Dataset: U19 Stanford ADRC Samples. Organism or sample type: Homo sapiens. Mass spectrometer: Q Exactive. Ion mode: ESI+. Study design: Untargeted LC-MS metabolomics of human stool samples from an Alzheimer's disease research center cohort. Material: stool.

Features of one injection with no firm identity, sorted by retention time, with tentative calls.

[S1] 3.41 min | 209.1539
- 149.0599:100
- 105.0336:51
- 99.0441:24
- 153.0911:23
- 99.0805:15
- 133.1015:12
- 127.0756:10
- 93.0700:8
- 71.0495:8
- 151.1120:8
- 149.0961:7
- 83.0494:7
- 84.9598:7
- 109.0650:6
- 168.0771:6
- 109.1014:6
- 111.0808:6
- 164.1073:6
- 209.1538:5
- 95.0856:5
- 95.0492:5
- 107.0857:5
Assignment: Ion formula probably C13H21O2+.
Assigned peaks: 209.1538 precursor; 153.0911 C9H13O2+ (loss of C4H8); 151.1120 C10H15O+ (loss of C3H6O); 149.0961 C10H13O+ (loss of C3H8O); 133.1015 C10H13+ (loss of C3H8O2); 127.0756 C7H11O2+ (loss of C6H10); 111.0808 C7H11O+ (loss of C6H10O); 109.1014 C8H13+; 109.0650 C7H9O+; 107.0857 C8H11+; 105.0336 C7H5O+; 99.0805 C6H11O+; 99.0441 C5H7O2+; 95.0856 C7H11+; 95.0492 C6H7O+; 93.0700 C7H9+; 83.0494 C5H7O+; 71.0495 C4H7O+

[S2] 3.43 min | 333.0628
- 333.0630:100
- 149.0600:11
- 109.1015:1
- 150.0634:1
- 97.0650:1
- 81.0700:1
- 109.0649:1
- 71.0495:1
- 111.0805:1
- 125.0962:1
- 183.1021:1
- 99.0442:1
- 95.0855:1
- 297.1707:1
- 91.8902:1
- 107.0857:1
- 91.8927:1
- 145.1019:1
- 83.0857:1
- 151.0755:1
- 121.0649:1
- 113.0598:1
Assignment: [M+Na]+ of C12H14N4O4S; best candidate, uncertain: Sulfadimethoxine, COc1cc(NS(=O)(=O)c2ccc(N)cc2)nc(OC)n1. Class: Benzene and substituted derivatives. This ion alone may not settle the call.
Assigned peaks: 333.0630 precursor; 151.0755 C9H11O2+; 149.0600 C9H9O2+; 125.0962 C8H13O+; 121.0649 C8H9O+; 113.0598 C6H9O2+; 111.0805 C7H11O+; 109.1015 C8H13+; 109.0649 C7H9O+; 107.0857 C8H11+; 99.0442 C5H7O2+; 97.0650 C6H9O+; 95.0855 C7H11+; 83.0857 C6H11+; 81.0700 C6H9+; 71.0495 C4H7O+

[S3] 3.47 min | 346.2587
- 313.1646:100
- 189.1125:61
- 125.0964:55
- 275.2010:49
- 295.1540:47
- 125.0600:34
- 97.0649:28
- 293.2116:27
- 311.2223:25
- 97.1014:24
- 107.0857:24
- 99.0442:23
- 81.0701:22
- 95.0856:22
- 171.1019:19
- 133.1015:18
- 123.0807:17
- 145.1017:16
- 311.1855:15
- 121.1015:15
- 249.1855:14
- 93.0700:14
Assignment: Likely formula C18H32O5 ([M+NH4]+, ion C18H36NO5+).
Assigned peaks: 311.2223 C18H31O4+ (loss of H2O + NH3); 293.2116 C18H29O3+ (loss of 2 H2O + NH3); 275.2010 C18H27O2+ (loss of H9NO3); 249.1855 C16H25O2+ (loss of C2H11NO3); 189.1125 C9H17O4+; 171.1019 C9H15O3+; 145.1017 C11H13+; 133.1015 C10H13+; 125.0964 C8H13O+; 125.0600 C7H9O2+; 123.0807 C8H11O+; 121.1015 C9H13+; 107.0857 C8H11+; 99.0442 C5H7O2+; 97.1014 C7H13+; 97.0649 C6H9O+; 95.0856 C7H11+; 93.0700 C7H9+; 81.0701 C6H9+

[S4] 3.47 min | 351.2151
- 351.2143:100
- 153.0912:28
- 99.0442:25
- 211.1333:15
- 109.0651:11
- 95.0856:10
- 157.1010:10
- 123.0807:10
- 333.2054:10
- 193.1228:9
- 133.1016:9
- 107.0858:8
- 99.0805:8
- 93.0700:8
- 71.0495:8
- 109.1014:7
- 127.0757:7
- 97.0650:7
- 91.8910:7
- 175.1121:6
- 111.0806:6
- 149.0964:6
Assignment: Losses from the precursor: H2O to 333.2054. By mass alone: 157.1010 C12H13+, 149.0964 C10H13O+, 133.1016 C10H13+, 127.0757 C7H11O2+, 123.0807 C8H11O+, 111.0806 C7H11O+, 109.1014 C8H13+, 109.0651 C7H9O+, 107.0858 C8H11+, 99.0805 C6H11O+, 99.0442 C5H7O2+, 97.0650 C6H9O+, 95.0856 C7H11+, 93.0700 C7H9+, 71.0495 C4H7O+. Ranked ion formulas (unconfirmed): C18H32NaO5+ 0.27. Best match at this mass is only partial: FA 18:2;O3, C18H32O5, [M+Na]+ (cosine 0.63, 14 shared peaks).

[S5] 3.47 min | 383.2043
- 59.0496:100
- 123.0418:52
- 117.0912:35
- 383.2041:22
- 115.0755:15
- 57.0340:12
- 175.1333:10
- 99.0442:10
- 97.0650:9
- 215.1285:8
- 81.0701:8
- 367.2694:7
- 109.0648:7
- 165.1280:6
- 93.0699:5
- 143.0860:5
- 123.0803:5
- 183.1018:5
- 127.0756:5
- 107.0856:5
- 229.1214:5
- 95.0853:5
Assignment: Likely formula C18H32O7 ([M+Na]+, ion C18H32NaO7+). This ion alone may not settle the call.
Assigned peaks: 383.2041 precursor; 215.1285 C11H19O4+; 183.1018 C10H15O3+; 175.1333 C9H19O3+; 165.1280 C11H17O+; 143.0860 C11H11+; 127.0756 C7H11O2+; 123.0803 C8H11O+; 123.0418 C5H8NaO2+; 117.0912 C6H13O2+; 115.0755 C6H11O2+; 109.0648 C7H9O+; 107.0856 C8H11+; 99.0442 C5H7O2+; 97.0650 C6H9O+; 95.0853 C7H11+; 93.0699 C7H9+; 81.0701 C6H9+; 59.0496 C3H7O+; 57.0340 C3H5O+

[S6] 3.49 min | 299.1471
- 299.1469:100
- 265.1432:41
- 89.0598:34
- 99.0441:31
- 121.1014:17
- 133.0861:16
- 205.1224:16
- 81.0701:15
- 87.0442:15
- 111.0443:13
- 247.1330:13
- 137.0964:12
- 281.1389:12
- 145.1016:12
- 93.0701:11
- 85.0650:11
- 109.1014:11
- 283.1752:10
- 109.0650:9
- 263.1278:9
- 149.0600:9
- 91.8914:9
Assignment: Ion formula probably C13H24NaO6+. This spectrum alone may not be enough to confirm it.
Assigned peaks: 299.1469 precursor; 205.1224 C13H17O2+ (loss of H7NaO4); 149.0600 C9H9O2+; 145.1016 C11H13+; 137.0964 C9H13O+; 133.0861 C6H13O3+; 121.1014 C9H13+; 111.0443 C6H7O2+; 109.1014 C8H13+; 109.0650 C7H9O+; 99.0441 C5H7O2+; 93.0701 C7H9+; 89.0598 C4H9O2+; 87.0442 C4H7O2+; 85.0650 C5H9O+; 81.0701 C6H9+

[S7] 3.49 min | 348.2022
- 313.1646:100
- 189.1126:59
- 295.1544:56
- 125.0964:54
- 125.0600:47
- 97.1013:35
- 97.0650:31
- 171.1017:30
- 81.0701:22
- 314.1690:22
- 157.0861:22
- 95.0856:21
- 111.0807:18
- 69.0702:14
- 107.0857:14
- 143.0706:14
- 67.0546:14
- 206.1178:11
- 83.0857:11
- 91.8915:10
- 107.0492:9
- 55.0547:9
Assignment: Ion formula probably C16H30NO7+.
Assigned peaks: 313.1646 C16H25O6+ (loss of H2O + NH3); 295.1544 C16H23O5+ (loss of 2 H2O + NH3); 189.1126 C9H17O4+; 171.1017 C9H15O3+; 157.0861 C8H13O3+; 143.0706 C7H11O3+; 125.0964 C8H13O+; 125.0600 C7H9O2+; 111.0807 C7H11O+; 107.0857 C8H11+; 107.0492 C7H7O+; 97.1013 C7H13+; 97.0650 C6H9O+; 95.0856 C7H11+; 83.0857 C6H11+; 81.0701 C6H9+; 69.0702 C5H9+; 67.0546 C5H7+; 55.0547 C4H7+

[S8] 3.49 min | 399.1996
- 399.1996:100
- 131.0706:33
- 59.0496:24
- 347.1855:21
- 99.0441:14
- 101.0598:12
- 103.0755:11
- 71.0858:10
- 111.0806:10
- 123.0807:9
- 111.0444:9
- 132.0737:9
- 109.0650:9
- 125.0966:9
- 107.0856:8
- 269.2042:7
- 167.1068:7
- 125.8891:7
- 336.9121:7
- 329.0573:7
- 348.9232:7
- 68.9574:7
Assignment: By mass alone: 131.0706 C6H11O3+, 125.0966 C8H13O+, 123.0807 C8H11O+, 111.0806 C7H11O+, 111.0444 C6H7O2+, 109.0650 C7H9O+, 107.0856 C8H11+, 103.0755 C5H11O2+, 101.0598 C5H9O2+, 99.0441 C5H7O2+, 71.0858 C5H11+, 59.0496 C3H7O+.

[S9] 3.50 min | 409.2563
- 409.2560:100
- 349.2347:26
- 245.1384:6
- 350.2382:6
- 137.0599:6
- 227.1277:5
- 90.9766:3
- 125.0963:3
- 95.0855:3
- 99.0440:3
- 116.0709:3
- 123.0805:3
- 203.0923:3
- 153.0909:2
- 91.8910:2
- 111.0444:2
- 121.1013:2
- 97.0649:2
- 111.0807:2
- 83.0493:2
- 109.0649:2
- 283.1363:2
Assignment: Ion formula probably C21H38NaO6+.
Assigned peaks: 409.2560 precursor; 349.2347 C19H34NaO4+ (loss of C2H4O2); 245.1384 C12H21O5+; 227.1277 C12H19O4+; 203.0923 C9H15O5+; 153.0909 C9H13O2+; 137.0599 C8H9O2+; 125.0963 C8H13O+; 123.0805 C8H11O+; 121.1013 C9H13+; 111.0807 C7H11O+; 111.0444 C6H7O2+; 109.0649 C7H9O+; 99.0440 C5H7O2+; 97.0649 C6H9O+; 95.0855 C7H11+; 83.0493 C5H7O+

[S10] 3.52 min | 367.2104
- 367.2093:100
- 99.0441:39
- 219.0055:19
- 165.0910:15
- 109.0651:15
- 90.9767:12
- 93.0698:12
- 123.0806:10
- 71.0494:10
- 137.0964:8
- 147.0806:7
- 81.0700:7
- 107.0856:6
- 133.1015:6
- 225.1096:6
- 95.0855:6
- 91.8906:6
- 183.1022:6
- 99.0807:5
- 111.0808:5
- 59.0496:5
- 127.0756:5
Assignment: Ion formula probably C18H32NaO6+.
Assigned peaks: 367.2093 precursor; 225.1096 C10H18NaO4+; 183.1022 C10H15O3+; 165.0910 C10H13O2+; 147.0806 C10H11O+; 137.0964 C9H13O+; 133.1015 C10H13+; 127.0756 C7H11O2+; 123.0806 C8H11O+; 111.0808 C7H11O+; 109.0651 C7H9O+; 107.0856 C8H11+; 99.0807 C6H11O+; 99.0441 C5H7O2+; 95.0855 C7H11+; 93.0698 C7H9+; 81.0700 C6H9+; 71.0494 C4H7O+; 59.0496 C3H7O+

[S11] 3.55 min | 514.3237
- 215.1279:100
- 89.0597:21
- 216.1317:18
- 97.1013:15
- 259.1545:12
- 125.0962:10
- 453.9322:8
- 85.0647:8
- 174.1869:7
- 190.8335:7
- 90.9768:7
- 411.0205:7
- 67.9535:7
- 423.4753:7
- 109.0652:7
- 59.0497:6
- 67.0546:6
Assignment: By mass alone: 125.0962 C8H13O+, 109.0652 C7H9O+, 97.1013 C7H13+, 89.0597 C4H9O2+, 85.0647 C5H9O+, 67.0546 C5H7+, 59.0497 C3H7O+. Commonly read as 89.0597 (polyethylene glycol unit), though other structures fit. Ranked ion formulas (unconfirmed): C23H48NO11+ 0.23.

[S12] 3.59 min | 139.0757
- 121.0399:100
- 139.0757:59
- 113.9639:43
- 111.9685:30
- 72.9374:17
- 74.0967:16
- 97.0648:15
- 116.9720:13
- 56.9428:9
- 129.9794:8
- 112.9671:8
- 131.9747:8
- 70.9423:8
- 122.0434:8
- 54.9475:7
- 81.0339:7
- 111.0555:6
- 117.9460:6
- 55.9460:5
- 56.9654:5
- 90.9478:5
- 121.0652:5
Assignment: Ion formula probably C8H11O2+. May be an in-source fragment. Some main peaks are unassigned, so the spectrum may be mixed.

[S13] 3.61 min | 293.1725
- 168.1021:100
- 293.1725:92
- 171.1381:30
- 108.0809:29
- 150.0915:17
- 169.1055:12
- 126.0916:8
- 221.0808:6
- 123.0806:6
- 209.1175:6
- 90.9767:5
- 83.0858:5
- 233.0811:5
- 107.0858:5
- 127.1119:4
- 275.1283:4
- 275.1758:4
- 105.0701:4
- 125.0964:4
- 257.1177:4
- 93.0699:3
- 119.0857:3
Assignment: Ion formula probably C15H26NaO4+. Some main peaks are unassigned, so the spectrum may be mixed.

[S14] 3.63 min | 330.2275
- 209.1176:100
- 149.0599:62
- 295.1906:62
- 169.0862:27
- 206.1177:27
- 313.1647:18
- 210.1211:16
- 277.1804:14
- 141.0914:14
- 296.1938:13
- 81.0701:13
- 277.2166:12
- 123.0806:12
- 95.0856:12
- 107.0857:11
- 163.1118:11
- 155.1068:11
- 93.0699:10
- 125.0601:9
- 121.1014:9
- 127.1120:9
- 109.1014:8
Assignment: Ion formula probably C17H32NO5+.
Assigned peaks: 295.1906 C17H27O4+ (loss of H2O + NH3); 277.1804 C17H25O3+ (loss of 2 H2O + NH3); 169.0862 C9H13O3+; 163.1118 C11H15O+; 155.1068 C9H15O2+; 149.0599 C9H9O2+; 141.0914 C8H13O2+; 127.1120 C8H15O+; 125.0601 C7H9O2+; 123.0806 C8H11O+; 121.1014 C9H13+; 109.1014 C8H13+; 107.0857 C8H11+; 95.0856 C7H11+; 93.0699 C7H9+; 81.0701 C6H9+

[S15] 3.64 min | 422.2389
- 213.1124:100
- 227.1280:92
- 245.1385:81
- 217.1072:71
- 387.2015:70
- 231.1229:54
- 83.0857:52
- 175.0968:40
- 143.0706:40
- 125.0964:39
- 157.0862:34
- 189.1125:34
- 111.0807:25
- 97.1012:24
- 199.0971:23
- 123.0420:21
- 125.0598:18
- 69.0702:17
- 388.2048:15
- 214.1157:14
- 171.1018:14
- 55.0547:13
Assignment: Ion formula probably C19H36NO9+.
Assigned peaks: 387.2015 C19H31O8+ (loss of H2O + NH3); 245.1385 C12H21O5+; 231.1229 C11H19O5+; 227.1280 C12H19O4+; 217.1072 C10H17O5+; 213.1124 C11H17O4+; 199.0971 C10H15O4+; 189.1125 C9H17O4+; 175.0968 C8H15O4+; 171.1018 C9H15O3+; 157.0862 C8H13O3+; 143.0706 C7H11O3+; 125.0964 C8H13O+; 125.0598 C7H9O2+; 111.0807 C7H11O+; 97.1012 C7H13+; 83.0857 C6H11+; 69.0702 C5H9+; 55.0547 C4H7+
